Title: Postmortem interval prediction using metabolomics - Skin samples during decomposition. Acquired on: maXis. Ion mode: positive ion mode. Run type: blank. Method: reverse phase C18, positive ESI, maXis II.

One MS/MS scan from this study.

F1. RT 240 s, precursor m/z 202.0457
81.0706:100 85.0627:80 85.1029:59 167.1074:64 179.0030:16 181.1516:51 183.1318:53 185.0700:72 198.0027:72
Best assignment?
Not annotated.
